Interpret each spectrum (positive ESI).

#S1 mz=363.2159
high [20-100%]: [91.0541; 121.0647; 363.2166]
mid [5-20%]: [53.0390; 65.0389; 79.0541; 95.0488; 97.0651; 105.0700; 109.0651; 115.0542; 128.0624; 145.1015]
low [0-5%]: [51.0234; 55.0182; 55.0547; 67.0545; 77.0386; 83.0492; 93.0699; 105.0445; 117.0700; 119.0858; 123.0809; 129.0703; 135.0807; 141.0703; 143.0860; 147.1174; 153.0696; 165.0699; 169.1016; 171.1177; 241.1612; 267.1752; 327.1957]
Tentatively 18-hydroxycorticosterone, CC12CCC(=O)C=C1CCC1C2C(O)CC2(CO)C(C(=O)CO)CCC12 or a related isomer (C21H30O5, [M+H]+). Likely class: Steroids and steroid derivatives. (p = 0.52). Observed at 7.9 min.
Peaks: 363.2166: C21H31O5+ precursor | 327.1957: C21H27O3+ (2 H2O lost) | 267.1752: C19H23O+ (C2H8O4 lost) | 171.1177: C13H15+ | 169.1016: C13H13+ | 165.0699: C13H9+ | 153.0696: C12H9+ | 147.1174: C11H15+ | 145.1015: C11H13+ | 143.0860: C11H11+ | 141.0703: C11H9+ | 135.0807: C9H11O+ | 129.0703: C10H9+ | 128.0624: C10H8+• | 123.0809: C8H11O+ | 121.0647: C8H9O+ | 119.0858: C9H11+ | 117.0700: C9H9+ | 115.0542: C9H7+ | 109.0651: C7H9O+ | 105.0700: C8H9+ | 97.0651: C6H9O+ | 95.0488: C6H7O+ | 93.0699: C7H9+ | 91.0541: C7H7+ | 83.0492: C5H7O+ | 79.0541: C6H7+ | 77.0386: C6H5+ | 67.0545: C5H7+ | 65.0389: C5H5+ | 55.0547: C4H7+ | 55.0182: C3H3O+ | 53.0390: C4H5+ | 51.0234: C4H3+
Candidates for C21H30O5 [M+H]+, with the chance of each: Hydrocortisone, CC12CCC(=O)C=C1CCC1C2C(O)CC2(C)C1CCC2(O)C(=O)CO, p=0.30 | 18-hydroxycorticosterone, CC12CCC(=O)C=C1CCC1C2C(O)CC2(CO)C(C(=O)CO)CCC12, p=0.17 | CC12CCC(=O)C=C1CCC1C2C(O)CC23COC(O)(CO)C2CCC13, p=0.06 | CC12CCC(=O)C=C1CCC1C2C(O)CC2(C)C1CCC21OC1(O)CO, p=0.05 | CC(=O)C1C(O)C(O)C2C3CCC4=CC(=O)CCC4(C)C3C(O)CC12C, p=0.04 | other, p=0.38

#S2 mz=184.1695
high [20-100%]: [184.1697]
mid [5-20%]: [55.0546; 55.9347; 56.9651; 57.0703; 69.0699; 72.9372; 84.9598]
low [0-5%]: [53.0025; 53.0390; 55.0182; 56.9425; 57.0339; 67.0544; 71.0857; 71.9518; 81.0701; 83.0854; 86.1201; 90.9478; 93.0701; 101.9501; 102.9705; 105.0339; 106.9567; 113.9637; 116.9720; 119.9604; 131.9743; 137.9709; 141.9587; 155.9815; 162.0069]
Ion formula C11H22NO+; adduct and structure open. Observed at 8.0 min.

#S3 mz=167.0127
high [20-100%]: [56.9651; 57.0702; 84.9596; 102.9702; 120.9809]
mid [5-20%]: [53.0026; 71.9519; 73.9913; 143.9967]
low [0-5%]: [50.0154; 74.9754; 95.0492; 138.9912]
Likely inorganic or metal-containing ion. (p = 0.80). Observed at 8.0 min.

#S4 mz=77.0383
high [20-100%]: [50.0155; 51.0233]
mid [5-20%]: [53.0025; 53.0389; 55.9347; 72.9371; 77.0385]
Ion formula probably C6H5+. Possibly formed in the source. (p = 0.67). Observed at 8.0 min.
Peaks: 77.0385: C6H5+ precursor | 51.0233: C4H3+ (C2H2 lost) | 50.0155: C4H2+•

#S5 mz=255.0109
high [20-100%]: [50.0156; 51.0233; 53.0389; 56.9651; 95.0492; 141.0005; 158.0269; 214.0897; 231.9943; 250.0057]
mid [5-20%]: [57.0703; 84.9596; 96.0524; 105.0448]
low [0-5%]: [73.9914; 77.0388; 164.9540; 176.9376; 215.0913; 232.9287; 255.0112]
By mass alone: 53.0389 C4H5+, 51.0233 C4H3+. Observed at 7.9 min.

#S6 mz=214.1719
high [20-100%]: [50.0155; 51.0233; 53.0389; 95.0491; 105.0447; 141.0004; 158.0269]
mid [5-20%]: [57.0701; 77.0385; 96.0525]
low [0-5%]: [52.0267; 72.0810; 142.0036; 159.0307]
No confident match or formula. Observed at 7.9 min.

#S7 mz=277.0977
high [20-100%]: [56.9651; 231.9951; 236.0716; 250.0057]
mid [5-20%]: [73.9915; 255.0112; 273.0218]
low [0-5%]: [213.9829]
Likely calcium adduct ion: CaC14H18N2Na+. (p = 0.79). Observed at 8.0 min.

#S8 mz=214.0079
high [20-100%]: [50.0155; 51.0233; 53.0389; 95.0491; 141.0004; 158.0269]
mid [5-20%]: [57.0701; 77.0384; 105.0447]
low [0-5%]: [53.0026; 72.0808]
Candidate ion formulas, none certain: C8H9NO2PS+ (87% of fragment height). Observed at 7.9 min.

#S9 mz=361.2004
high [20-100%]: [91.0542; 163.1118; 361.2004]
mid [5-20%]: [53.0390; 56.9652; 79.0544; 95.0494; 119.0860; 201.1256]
C21H29O5+; most likely C21H28O5 as [M+H]+. No structure assigned. (p = 0.74). Observed at 8.0 min.
Peaks: 361.2004: C21H29O5+ precursor | 163.1118: C11H15O+ | 119.0860: C9H11+ | 95.0494: C6H7O+ | 91.0542: C7H7+ | 79.0544: C6H7+ | 53.0390: C4H5+
Candidates for C21H28O5 [M+H]+, with the chance of each: Cinerin ii, CC=CCC1=C(C)C(OC(=O)C2C(C=C(C)C(=O)OC)C2(C)C)CC1=O, p=0.23 | Cortisone, CC12CCC(=O)C=C1CCC1C2C(=O)CC2(C)C1CCC2(O)C(=O)CO, p=0.14 | C=CC=CCC1C(=O)CC(OC(=O)C2C(C=C(C)C(=O)O)C2(C)C)C1C (in silico), p=0.05 | CCC1(OC(=O)C2C3CC4C(OC(=O)C42)C3O)C2CC3CC(C2)CC1C3, p=0.03 | other, p=0.55

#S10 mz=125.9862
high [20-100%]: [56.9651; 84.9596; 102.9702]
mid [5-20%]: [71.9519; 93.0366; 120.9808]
Likely inorganic or metal-containing ion. (p = 0.80). Observed at 7.9 min.

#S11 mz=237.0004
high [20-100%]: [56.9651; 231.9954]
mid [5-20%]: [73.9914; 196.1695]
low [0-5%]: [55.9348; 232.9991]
Likely calcium adduct ion: CaC8H9N2O2S+. (p = 0.56). Observed at 7.9 min.

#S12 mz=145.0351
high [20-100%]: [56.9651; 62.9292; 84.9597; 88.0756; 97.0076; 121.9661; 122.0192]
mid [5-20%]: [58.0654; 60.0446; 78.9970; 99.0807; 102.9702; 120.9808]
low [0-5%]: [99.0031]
Unknown. Observed at 7.9 min.

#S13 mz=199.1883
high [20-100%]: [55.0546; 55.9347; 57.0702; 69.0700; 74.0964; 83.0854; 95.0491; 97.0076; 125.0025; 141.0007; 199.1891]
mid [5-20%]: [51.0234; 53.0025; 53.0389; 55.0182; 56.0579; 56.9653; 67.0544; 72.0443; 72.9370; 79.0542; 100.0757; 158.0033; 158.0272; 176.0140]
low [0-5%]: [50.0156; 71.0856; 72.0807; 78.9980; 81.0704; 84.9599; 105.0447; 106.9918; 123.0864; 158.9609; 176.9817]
By mass alone: 74.0964 C4H12N+. Observed at 7.9 min.

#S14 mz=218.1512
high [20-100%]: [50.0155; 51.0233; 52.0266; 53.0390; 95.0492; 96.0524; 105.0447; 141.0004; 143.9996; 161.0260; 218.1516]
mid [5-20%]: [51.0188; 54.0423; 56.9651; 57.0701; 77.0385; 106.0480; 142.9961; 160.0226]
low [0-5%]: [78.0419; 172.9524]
C12H21NNaO+; most likely C12H21NO as [M+Na]+. No structure assigned. This ion alone may not settle the call. (p = 0.70). Observed at 8.0 min.
Peaks: 218.1516: C12H21NNaO+ precursor | 95.0492: C6H7O+ | 77.0385: C6H5+ | 57.0701: C4H9+ | 53.0390: C4H5+ | 51.0233: C4H3+ | 50.0155: C4H2+•

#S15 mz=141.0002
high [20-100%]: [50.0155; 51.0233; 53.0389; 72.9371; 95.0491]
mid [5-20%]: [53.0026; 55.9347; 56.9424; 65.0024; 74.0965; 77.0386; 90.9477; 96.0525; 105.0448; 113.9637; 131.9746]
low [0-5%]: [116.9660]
Ion formula C6H5O2S+; adduct and structure open. Possibly formed in the source. Some main peaks are unassigned, so the spectrum may be mixed. Observed at 7.9 min.

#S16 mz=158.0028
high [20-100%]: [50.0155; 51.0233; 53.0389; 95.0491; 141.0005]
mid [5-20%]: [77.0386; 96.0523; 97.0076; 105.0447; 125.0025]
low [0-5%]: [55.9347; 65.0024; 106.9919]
No confident match or formula. Observed at 8.0 min.

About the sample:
Species: Homo sapiens
Instrument: Q Exactive
Material: plasma
Clinical group: first episode psychosis
Title: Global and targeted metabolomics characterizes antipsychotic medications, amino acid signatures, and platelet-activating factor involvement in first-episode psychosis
